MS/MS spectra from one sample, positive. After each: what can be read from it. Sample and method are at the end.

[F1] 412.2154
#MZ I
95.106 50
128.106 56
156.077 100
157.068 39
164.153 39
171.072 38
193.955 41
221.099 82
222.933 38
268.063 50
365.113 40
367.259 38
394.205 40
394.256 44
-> Neutral losses: H2O to 394.205. Elutes at 108 s.

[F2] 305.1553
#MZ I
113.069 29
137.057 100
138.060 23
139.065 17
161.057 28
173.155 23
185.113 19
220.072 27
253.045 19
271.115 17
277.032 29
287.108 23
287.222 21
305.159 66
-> Ion formula C12H26NaO7+; adduct and structure open. Another ion of the same compound would help confirm this. Elutes at 135 s.

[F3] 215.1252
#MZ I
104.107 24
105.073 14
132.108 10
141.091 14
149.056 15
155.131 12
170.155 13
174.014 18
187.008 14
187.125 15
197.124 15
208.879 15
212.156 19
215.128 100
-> Low-mass fragments fit 104.107 C5H14NO+. Often a marker: 104.107 (choline); isomers are possible. Elutes at 145 s.

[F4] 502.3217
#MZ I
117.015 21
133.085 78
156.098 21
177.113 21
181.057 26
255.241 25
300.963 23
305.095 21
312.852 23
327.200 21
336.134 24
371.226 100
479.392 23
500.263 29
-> No confident match or formula. Elutes at 152 s.

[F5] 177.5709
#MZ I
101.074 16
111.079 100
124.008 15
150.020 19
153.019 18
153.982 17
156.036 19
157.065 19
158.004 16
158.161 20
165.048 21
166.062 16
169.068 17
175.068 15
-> Unknown. Elutes at 174 s.

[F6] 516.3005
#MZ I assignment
87.046 36
89.059 54
111.045 35 C6H7O2+
133.087 100
166.098 48
177.108 51
184.140 38
188.103 36
249.151 51 C12H25O3S+
252.893 35
254.149 37
255.145 45 C10H23O7+
462.263 79
462.337 36
-> [M+H]+ of C26H45NO7S; a weak lead is Taurocholic acid, CC(CCC(=O)NCCS(=O)(=O)O)C1CCC2C3C(O)CC4CC(O)CCC4(C)C3CC(O)C12C or something close to it. Estimated probability 0.52. Elutes at 243 s.
Structure candidates for C26H45NO7S [M+H]+, most likely first: Taurocholic acid, CC(CCC(=O)NCCS(=O)(=O)O)C1CCC2C3C(O)CC4CC(O)CCC4(C)C3CC(O)C12C (0.14) | not listed (0.86)

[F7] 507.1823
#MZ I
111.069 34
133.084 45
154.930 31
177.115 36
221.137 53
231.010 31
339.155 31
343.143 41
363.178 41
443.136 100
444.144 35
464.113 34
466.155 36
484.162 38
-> No confident match or formula. Elutes at 247 s.

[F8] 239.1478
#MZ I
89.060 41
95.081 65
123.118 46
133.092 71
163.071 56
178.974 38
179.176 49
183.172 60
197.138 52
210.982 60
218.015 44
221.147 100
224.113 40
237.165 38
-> Neutral losses: C2H2O to 197.138. Low-mass fragments fit 123.118 C9H15+, 89.060 C4H9O2+. Often a marker: 89.060 (polyethylene glycol unit); isomers are possible. Elutes at 282 s.

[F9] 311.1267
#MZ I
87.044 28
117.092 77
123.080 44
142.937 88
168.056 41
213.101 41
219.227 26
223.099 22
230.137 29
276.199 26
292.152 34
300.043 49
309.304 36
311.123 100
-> Low-mass fragments fit 117.092 C6H13O2+, 87.044 C4H7O2+. Elutes at 309 s.

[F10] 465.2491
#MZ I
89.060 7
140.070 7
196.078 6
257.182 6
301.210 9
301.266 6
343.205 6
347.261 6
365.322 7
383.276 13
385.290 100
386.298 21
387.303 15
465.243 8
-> Neutral losses: SO3 to 385.290. Low-mass fragments fit 89.060 C4H9O2+. Elutes at 347 s.

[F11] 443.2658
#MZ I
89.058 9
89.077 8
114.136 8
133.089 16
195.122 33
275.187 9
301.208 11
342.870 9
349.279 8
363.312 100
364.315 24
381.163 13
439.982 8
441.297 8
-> Not annotated. Elutes at 351 s.

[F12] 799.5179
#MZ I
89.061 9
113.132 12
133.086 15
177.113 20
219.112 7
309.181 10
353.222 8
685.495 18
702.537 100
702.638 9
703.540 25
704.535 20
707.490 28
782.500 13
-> Low-mass fragments fit 113.132 C8H17+. Elutes at 386 s.

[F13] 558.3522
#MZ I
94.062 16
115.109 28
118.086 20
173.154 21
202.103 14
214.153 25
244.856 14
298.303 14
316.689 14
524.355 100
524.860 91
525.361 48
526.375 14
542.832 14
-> Low-mass fragments fit 118.086 C5H12NO2+. Elutes at 511 s.

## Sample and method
Source: Homo sapiens
Acquired on: maXis
Material: skin swab, Armpit
Clinical group: healthy
Time: week 4
Method: C18 positive ESI, maXis Q-TOF
Treatment: common beauty products applied
Study: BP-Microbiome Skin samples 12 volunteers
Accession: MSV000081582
